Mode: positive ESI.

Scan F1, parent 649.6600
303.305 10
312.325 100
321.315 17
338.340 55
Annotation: Tentative composition C42H85N2O2+. tR 588 s.
Fragment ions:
- m/z 303.305 C22H39+
- m/z 312.325 C20H42NO+
- m/z 321.315 C22H41O+
- m/z 338.340 C22H44NO+

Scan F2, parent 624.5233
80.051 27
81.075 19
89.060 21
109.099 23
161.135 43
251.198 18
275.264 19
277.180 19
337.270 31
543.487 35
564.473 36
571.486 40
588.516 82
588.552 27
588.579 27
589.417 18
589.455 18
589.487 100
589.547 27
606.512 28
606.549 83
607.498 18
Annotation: Tentative composition C37H70NO6+. tR 583 s.

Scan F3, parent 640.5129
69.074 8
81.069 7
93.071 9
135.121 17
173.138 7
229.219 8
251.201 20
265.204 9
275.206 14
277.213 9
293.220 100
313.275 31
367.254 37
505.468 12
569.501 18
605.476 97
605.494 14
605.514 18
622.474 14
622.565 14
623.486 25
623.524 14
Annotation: Tentative composition C37H70NO7+. A better scan would help confirm this. tR 592 s.
Fragment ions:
- m/z 81.069 C6H9+
- m/z 93.071 C7H9+
- m/z 229.219 C14H29O2+
- m/z 251.201 C16H27O2+
- m/z 313.275 C19H37O3+
- m/z 605.476 C37H65O6+ (loss of H2O + NH3)
- m/z 623.486 C37H67O7+ (loss of NH3)

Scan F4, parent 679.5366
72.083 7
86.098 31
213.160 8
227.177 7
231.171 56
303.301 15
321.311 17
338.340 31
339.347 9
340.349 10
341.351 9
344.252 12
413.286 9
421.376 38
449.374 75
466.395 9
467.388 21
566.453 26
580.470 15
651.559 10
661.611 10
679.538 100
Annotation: C38H71N4O6+; most likely C38H70N4O6 as [M+H]+. No structure assigned. tR 586 s.
Fragment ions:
- m/z 86.098 C5H12N+
- m/z 213.160 C11H21N2O2+
- m/z 227.177 C12H23N2O2+
- m/z 231.171 C11H23N2O3+
- m/z 303.301 C17H39N2O2+
- m/z 338.340 C22H44NO+
- m/z 339.347 C20H43N4+
- m/z 341.351 C21H45N2O+
- m/z 467.388 C27H51N2O4+
- m/z 580.470 C33H62N3O5+ (loss of C5H9NO)
- m/z 679.538 C38H71N4O6+ (precursor)

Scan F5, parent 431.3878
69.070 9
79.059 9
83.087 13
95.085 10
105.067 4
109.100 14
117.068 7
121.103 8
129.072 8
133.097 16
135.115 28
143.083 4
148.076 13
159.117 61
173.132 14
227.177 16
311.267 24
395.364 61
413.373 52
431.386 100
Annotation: Ion formula C29H51O2+; adduct and structure open. tR 585 s.

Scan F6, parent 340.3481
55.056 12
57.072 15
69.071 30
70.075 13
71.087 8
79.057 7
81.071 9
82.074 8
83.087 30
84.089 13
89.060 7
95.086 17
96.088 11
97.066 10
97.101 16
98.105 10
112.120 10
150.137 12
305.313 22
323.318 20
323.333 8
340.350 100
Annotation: Tentative composition C22H44NO+. The selected precursor is its M+2 isotope peak. tR 586 s.

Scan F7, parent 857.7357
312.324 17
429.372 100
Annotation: Tentative composition C58H97O4+. Another ion of the same compound would help confirm this. tR 588 s.
Fragment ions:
- m/z 429.372 C29H49O2+

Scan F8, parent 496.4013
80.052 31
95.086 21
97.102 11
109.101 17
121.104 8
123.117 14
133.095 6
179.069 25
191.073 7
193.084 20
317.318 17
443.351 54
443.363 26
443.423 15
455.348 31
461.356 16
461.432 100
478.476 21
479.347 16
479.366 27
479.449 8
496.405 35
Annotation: Tentative composition C29H54NO5+. tR 585 s.

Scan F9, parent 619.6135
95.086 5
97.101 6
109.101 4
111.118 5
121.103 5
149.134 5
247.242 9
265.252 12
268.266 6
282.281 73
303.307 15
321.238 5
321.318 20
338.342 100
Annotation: C40H79N2O2+; most likely C40H78N2O2 as [M+H]+. No structure assigned. tR 586 s.
Fragment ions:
- m/z 95.086 C7H11+
- m/z 97.101 C7H13+
- m/z 109.101 C8H13+
- m/z 111.118 C8H15+
- m/z 121.103 C9H13+
- m/z 149.134 C11H17+
- m/z 247.242 C18H31+
- m/z 265.252 C18H33O+
- m/z 268.266 C17H34NO+
- m/z 282.281 C18H36NO+
- m/z 303.307 C22H39+
- m/z 321.318 C22H41O+
- m/z 338.342 C22H44NO+

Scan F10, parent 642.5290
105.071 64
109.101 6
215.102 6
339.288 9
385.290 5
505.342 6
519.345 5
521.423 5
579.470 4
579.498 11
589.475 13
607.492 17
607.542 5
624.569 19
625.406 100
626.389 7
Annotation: Tentative composition C37H72NO7+. A better scan would help confirm this. tR 583 s.

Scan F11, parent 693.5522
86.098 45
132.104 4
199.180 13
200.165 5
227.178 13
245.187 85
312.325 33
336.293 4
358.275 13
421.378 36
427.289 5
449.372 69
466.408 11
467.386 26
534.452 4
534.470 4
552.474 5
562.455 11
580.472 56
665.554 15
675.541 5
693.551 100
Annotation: Tentative composition C39H73N4O6+. tR 590 s.
Fragment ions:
- m/z 86.098 C5H12N+
- m/z 199.180 C11H23N2O+
- m/z 200.165 C11H22NO2+
- m/z 245.187 C12H25N2O3+
- m/z 312.325 C20H42NO+
- m/z 336.293 C21H38NO2+
- m/z 358.275 C23H36NO2+
- m/z 427.289 C21H39N4O5+
- m/z 562.455 C33H60N3O4+
- m/z 665.554 C38H73N4O5+ (loss of CO)
- m/z 675.541 C39H71N4O5+ (loss of H2O)
- m/z 693.551 C39H73N4O6+ (precursor)

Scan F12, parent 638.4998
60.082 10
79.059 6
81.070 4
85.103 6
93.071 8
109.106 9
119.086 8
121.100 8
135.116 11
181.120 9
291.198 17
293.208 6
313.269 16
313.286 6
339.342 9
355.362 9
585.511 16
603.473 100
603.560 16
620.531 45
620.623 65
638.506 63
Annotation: Fragments with one fitting formula: 119.086 C9H11+, 93.071 C7H9+, 85.103 C6H13+, 60.082 C3H10N+. No formula scored well. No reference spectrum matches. tR 583 s.

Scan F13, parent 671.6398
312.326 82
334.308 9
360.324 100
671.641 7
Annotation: Tentative composition C42H84N2NaO2+. tR 588 s.
Fragment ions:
- m/z 312.326 C20H42NO+
- m/z 334.308 C20H41NNaO+
- m/z 671.641 C42H84N2NaO2+ (precursor)
Ranked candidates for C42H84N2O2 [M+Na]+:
- 0.46 N-[1-(icosanoylamino)ethyl]icosanamide, CCCCCCCCCCCCCCCCCCCC(=O)NC(C)NC(=O)CCCCCCCCCCCCCCCCCCC
- 0.54 other

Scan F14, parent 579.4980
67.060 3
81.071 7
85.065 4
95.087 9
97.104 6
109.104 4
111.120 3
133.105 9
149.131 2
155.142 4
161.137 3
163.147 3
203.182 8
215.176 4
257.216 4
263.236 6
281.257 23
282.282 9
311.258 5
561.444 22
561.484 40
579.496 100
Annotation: Tentative composition C36H67O5+. tR 584 s.

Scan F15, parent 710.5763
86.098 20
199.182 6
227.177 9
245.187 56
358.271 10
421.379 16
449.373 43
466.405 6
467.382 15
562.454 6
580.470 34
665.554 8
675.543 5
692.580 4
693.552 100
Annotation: Tentative composition C39H76N5O6+. tR 590 s.
Fragment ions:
- m/z 86.098 C5H12N+
- m/z 199.182 C11H23N2O+
- m/z 227.177 C12H23N2O2+
- m/z 245.187 C12H25N2O3+
- m/z 358.271 C18H36N3O4+
- m/z 466.405 C27H52N3O3+
- m/z 665.554 C38H73N4O5+ (loss of CH3NO)
- m/z 675.543 C39H71N4O5+ (loss of H2O + NH3)
- m/z 693.552 C39H73N4O6+ (loss of NH3)

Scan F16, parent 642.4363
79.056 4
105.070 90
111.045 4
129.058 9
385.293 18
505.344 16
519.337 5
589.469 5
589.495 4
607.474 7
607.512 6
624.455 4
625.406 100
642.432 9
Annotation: Tentative composition C38H60NO7+. tR 585 s.
Fragment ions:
- m/z 79.056 C6H7+
- m/z 105.070 C8H9+
- m/z 111.045 C6H7O2+
- m/z 385.293 C22H41O5+
- m/z 519.337 C30H47O7+
- m/z 625.406 C38H57O7+ (loss of NH3)
- m/z 642.432 C38H60NO7+ (precursor)
Ranked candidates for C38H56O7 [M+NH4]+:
- 0.10 CCCCCCCCCCCCCCCC(=O)OCC(O)C1OC(c2ccc(C)cc2)OC2COC(c3ccc(C)cc3)OC21 (in silico)
- 0.90 other

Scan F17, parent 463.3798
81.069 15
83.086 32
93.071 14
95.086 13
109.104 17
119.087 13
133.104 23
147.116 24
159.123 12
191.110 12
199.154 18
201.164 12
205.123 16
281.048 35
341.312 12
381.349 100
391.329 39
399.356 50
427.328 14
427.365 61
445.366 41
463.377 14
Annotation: Tentative composition C29H51O4+. tR 583 s.

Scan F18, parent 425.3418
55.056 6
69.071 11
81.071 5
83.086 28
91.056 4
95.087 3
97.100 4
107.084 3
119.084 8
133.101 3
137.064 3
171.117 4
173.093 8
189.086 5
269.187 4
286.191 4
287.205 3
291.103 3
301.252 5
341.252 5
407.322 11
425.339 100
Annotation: [M+H]+ of C29H44O2; best candidate, uncertain: stigmasta-4,22-diene-3,6-dione, CCC(C=CC(C)C1CCC2C3CC(=O)C4=CC(=O)CCC4(C)C3CCC12C)C(C)C. tR 585 s.
Fragment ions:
- m/z 55.056 C4H7+
- m/z 69.071 C5H9+
- m/z 81.071 C6H9+
- m/z 83.086 C6H11+
- m/z 95.087 C7H11+
- m/z 119.084 C9H11+
- m/z 133.101 C10H13+
- m/z 171.117 C13H15+
- m/z 301.252 C21H33O+
- m/z 425.339 C29H45O2+ (precursor)
Ranked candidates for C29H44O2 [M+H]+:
- 0.70 stigmasta-4,22-diene-3,6-dione, CCC(C=CC(C)C1CCC2C3CC(=O)C4=CC(=O)CCC4(C)C3CCC12C)C(C)C
- 0.30 other

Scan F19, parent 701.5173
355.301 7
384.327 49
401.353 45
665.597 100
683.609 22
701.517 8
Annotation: Tentative composition C38H70N4NaO6+. Another ion of the same compound would help confirm this. tR 586 s.

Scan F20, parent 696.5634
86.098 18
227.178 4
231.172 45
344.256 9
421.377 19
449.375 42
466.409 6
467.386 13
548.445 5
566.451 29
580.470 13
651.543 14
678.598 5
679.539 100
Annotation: C38H74N5O6+; most likely C38H70N4O6 as [M+NH4]+. No structure assigned. tR 585 s.
Fragment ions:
- m/z 231.172 C11H23N2O3+
- m/z 466.409 C26H52N5O2+
- m/z 566.451 C32H60N3O5+
- m/z 580.470 C33H62N3O5+
- m/z 651.543 C37H71N4O5+ (loss of CH3NO)
- m/z 679.539 C38H71N4O6+ (loss of NH3)

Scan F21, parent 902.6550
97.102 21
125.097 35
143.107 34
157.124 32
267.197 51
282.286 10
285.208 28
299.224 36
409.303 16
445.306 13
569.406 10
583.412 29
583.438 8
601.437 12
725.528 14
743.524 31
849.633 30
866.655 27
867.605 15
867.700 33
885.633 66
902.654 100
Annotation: Losses from the precursor: NH3 to 885.633. Fragments with one fitting formula: 97.102 C7H13+. No formula scored well. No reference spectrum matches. tR 583 s.

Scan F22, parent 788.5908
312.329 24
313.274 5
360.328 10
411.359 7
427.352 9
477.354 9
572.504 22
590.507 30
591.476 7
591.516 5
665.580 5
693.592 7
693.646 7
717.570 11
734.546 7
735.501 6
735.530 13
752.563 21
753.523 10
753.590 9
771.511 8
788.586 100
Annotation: Tentative composition C43H82NO11+. tR 591 s.
Fragment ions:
- m/z 312.329 C20H42NO+
- m/z 313.274 C19H37O3+
- m/z 360.328 C24H42NO+
- m/z 411.359 C29H47O+
- m/z 665.580 C41H77O6+
- m/z 734.546 C39H76NO11+ (loss of C4H6)
- m/z 752.563 C43H78NO9+ (loss of 2 H2O)
- m/z 788.586 C43H82NO11+ (precursor)

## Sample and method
Source given for the study: unidentified soil organisms
Mass spectrometer: TripleTOF 5600
Method: positive mode, TripleTOF 5600
Material: soil
Dataset: Nitrogen deposition soil samples
